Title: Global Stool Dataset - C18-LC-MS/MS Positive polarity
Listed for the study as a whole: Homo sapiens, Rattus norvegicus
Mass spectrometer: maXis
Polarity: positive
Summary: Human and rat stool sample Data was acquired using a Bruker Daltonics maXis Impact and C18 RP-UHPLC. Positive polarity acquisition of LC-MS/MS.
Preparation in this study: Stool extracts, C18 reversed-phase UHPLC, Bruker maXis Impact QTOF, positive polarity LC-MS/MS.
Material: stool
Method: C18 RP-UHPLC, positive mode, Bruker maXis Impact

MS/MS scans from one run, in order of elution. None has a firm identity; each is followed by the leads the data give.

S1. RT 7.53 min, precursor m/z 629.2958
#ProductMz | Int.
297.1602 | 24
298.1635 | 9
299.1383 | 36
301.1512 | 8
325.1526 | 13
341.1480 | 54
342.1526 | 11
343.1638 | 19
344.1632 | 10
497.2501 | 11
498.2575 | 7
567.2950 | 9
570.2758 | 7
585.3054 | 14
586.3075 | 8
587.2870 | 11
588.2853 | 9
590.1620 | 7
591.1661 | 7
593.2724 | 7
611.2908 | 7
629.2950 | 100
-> Tentative composition C35H41N4O7+. Estimated probability 0.81.
Peak assignments: 297.1602 = C18H21N2O2+; 299.1383 = C17H19N2O3+; 325.1526 = C19H21N2O3+; 341.1480 = C19H21N2O4+; 343.1638 = C19H23N2O4+; 344.1632 = C23H22NO2+; 498.2575 = C27H36N3O6+; 567.2950 = C34H39N4O4+ (CH2O3 lost); 585.3054 = C34H41N4O5+ (CO2 lost); 593.2724 = C35H37N4O5+ (2 H2O lost); 629.2950 = C35H41N4O7+ (precursor)

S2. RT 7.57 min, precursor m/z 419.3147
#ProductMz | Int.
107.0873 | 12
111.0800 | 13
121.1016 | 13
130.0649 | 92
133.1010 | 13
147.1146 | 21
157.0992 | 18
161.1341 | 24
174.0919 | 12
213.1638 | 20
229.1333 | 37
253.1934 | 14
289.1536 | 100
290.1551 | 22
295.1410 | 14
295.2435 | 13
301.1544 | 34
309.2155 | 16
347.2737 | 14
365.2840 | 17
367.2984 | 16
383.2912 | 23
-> Tentative composition C26H43O4+. Much of the strong signal is not assigned to this ion.

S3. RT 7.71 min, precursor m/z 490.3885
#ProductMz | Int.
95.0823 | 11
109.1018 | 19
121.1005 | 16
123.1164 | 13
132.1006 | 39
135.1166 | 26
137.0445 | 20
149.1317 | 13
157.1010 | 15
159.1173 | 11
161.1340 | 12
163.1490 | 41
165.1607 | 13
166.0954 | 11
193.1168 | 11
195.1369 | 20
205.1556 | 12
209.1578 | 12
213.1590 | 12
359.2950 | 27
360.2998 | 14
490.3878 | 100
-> C30H52NO4+; most likely C30H51NO4 as [M+H]+. No structure assigned.

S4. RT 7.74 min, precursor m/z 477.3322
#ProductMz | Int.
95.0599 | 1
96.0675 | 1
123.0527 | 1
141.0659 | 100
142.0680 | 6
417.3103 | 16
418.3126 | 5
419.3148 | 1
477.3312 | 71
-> Tentative composition C27H45N2O5+. Estimated probability 0.81.
Peak assignments: 141.0659 = C6H9N2O2+; 417.3103 = C25H41N2O3+ (C2H4O2 lost); 477.3312 = C27H45N2O5+ (precursor)

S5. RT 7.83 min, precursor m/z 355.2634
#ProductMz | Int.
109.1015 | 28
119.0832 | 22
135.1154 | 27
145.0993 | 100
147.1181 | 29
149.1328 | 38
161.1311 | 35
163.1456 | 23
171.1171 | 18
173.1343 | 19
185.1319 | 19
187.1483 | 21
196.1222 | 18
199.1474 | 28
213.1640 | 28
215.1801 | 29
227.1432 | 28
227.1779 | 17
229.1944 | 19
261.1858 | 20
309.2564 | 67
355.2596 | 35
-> The ion is C24H35O2+. This scan alone may not settle the call.

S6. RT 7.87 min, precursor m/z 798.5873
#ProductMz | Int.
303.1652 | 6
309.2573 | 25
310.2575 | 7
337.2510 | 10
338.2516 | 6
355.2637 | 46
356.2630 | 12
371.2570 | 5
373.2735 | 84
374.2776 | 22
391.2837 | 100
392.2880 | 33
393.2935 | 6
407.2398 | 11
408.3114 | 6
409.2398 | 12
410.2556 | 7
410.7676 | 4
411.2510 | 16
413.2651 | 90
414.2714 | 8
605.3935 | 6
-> Tentative composition C48H80NO8+. Another ion of the same compound would help confirm this. Estimated probability 0.83.
Peak assignments: 309.2573 = C23H33+; 337.2510 = C24H33O+; 338.2516 = C16H36NO6+; 355.2637 = C24H35O2+; 371.2570 = C24H35O3+; 373.2735 = C24H37O3+; 391.2837 = C24H39O4+; 408.3114 = C24H42NO4+; 409.2398 = C29H31NO+•; 411.2510 = C26H35O4+

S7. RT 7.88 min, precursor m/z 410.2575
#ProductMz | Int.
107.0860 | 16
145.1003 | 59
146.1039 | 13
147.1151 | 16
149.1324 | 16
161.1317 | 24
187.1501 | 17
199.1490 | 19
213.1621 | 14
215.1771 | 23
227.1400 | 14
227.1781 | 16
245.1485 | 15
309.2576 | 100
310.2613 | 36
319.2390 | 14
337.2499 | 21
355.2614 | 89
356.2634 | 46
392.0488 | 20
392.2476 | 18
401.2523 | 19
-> Precursor loses H2O to 392.2476. Fragments with one fitting formula: 161.1317 C12H17+, 149.1324 C11H17+, 145.1003 C11H13+.

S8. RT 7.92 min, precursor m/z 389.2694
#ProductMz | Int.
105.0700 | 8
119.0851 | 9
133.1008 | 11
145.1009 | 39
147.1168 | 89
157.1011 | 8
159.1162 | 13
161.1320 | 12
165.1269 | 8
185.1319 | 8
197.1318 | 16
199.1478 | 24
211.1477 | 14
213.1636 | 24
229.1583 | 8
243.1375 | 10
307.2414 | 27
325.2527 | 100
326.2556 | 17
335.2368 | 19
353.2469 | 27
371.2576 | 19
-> Tentatively 3,12-Diketocholanic acid, CC(CCC(=O)O)C1CCC2C3CCC4CC(=O)CCC4(C)C3CC(=O)C12C (C24H36O4, [M+H]+). Estimated probability 0.69.
Peak assignments: 105.0700 = C8H9+; 119.0851 = C9H11+; 133.1008 = C10H13+; 145.1009 = C11H13+; 147.1168 = C11H15+; 157.1011 = C12H13+; 159.1162 = C12H15+; 161.1320 = C12H17+; 165.1269 = C11H17O+; 185.1319 = C14H17+; 197.1318 = C15H17+; 199.1478 = C15H19+; 211.1477 = C16H19+; 213.1636 = C16H21+; 229.1583 = C16H21O+; 243.1375 = C16H19O2+; 307.2414 = C23H31+ (CH6O4 lost); 325.2527 = C23H33O+ (CH2O2 + H2O lost); 335.2368 = C24H31O+ (3 H2O lost); 353.2469 = C24H33O2+ (2 H2O lost); 371.2576 = C24H35O3+ (H2O lost)
Candidates for C24H36O4 [M+H]+, with the chance of each: 3,12-Diketocholanic acid, CC(CCC(=O)O)C1CCC2C3CCC4CC(=O)CCC4(C)C3CC(=O)C12C: 0.69; 7,12-Dioxo-5beta-cholan-24-oic acid, CC(CCC(=O)O)C1CCC2C3C(=O)CC4CCCCC4(C)C3CC(=O)C12C: 0.03; none of these: 0.28

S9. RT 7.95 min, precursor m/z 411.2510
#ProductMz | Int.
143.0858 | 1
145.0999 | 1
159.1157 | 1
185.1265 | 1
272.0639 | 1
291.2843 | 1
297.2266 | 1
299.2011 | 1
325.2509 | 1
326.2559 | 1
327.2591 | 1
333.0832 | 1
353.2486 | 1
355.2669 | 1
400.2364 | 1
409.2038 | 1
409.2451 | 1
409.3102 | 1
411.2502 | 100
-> Tentative composition C24H36NaO4+. This scan alone may not settle the call.

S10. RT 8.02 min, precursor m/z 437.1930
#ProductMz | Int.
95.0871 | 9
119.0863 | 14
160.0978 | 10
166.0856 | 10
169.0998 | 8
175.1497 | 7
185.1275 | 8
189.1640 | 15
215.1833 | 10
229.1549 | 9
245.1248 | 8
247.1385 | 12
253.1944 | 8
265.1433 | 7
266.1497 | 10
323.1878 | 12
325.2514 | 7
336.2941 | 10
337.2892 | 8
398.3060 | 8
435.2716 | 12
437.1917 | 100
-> Tentative composition C24H30NaO6+. This scan alone may not settle the call.

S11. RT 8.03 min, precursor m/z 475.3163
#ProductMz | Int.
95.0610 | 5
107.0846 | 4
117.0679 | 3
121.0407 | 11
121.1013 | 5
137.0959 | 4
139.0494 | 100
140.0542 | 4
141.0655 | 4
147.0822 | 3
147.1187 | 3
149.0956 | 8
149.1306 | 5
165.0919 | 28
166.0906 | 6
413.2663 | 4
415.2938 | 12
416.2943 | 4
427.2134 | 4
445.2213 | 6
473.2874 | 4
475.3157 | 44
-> Tentative composition C27H43N2O5+. Estimated probability 0.62.
Peak assignments: 95.0610 = C5H7N2+; 121.1013 = C9H13+; 139.0494 = C6H7N2O2+; 149.0956 = C10H13O+; 415.2938 = C25H39N2O3+ (C2H4O2 lost); 475.3157 = C27H43N2O5+ (precursor)

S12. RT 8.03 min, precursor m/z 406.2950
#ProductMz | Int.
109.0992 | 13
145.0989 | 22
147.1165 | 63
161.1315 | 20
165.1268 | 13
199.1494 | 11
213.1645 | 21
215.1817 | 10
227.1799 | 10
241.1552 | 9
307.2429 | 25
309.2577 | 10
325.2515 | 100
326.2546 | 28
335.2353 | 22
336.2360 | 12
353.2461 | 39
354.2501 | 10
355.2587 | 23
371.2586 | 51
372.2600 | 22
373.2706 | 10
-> C24H40NO4+; most likely C24H36O4 as [M+NH4]+. No structure assigned. Class: Steroids and steroid derivatives. This scan alone may not settle the call. Estimated probability 0.81.
Peak assignments: 147.1165 = C11H15+; 161.1315 = C12H17+; 165.1268 = C11H17O+; 309.2577 = C23H33+ (CH7NO4 lost); 325.2515 = C23H33O+ (CH7NO3 lost); 335.2353 = C24H31O+ (H9NO3 lost); 353.2461 = C24H33O2+ (2 H2O + NH3 lost); 371.2586 = C24H35O3+ (H2O + NH3 lost)
Candidates, with the chance of each: 3,12-Diketocholanic acid, CC(CCC(=O)O)C1CCC2C3CCC4CC(=O)CCC4(C)C3CC(=O)C12C as [M+NH4]+: 0.40; CC(CCC(N)=O)C1CCC2C3C(O)CC4CC(O)CCC4(C)C3CC(=O)C12C as [M+H]+: 0.03; 7,12-Dioxo-5beta-cholan-24-oic acid, CC(CCC(=O)O)C1CCC2C3C(=O)CC4CCCCC4(C)C3CC(=O)C12C as [M+NH4]+: 0.03; none of these: 0.54

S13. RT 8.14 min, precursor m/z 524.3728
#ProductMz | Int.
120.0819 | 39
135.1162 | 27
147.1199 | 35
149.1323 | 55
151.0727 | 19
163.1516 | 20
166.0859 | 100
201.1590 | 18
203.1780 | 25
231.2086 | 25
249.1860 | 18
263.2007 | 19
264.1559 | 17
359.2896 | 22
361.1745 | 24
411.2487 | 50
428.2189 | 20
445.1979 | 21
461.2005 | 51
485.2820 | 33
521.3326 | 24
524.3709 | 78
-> Tentative composition C33H50NO4+. Much of the strong signal is not assigned to this ion.

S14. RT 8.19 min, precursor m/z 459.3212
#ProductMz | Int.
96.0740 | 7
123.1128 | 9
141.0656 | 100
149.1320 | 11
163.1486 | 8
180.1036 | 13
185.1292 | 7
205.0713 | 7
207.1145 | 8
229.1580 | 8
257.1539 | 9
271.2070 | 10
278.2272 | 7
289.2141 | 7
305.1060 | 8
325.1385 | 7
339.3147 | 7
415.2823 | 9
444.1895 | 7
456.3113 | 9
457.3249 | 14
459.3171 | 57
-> Fragments with one fitting formula: 149.1320 C11H17+, 141.0656 C6H9N2O2+.

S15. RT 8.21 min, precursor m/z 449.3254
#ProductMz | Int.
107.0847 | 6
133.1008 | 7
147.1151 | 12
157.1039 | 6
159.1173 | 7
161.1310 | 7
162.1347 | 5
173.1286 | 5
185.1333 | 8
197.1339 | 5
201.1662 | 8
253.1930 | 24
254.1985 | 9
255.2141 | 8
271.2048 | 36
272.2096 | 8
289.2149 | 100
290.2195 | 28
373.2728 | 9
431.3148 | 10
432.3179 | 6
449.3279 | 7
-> C27H45O5+; most likely C27H44O5 as [M+H]+. No structure assigned. This scan alone may not settle the call. Estimated probability 0.86.
Peak assignments: 107.0847 = C8H11+; 133.1008 = C10H13+; 159.1173 = C12H15+; 271.2048 = C19H27O+; 289.2149 = C19H29O2+; 373.2728 = C24H37O3+ (C3H8O2 lost); 431.3148 = C27H43O4+ (H2O lost); 449.3279 = C27H45O5+ (precursor)
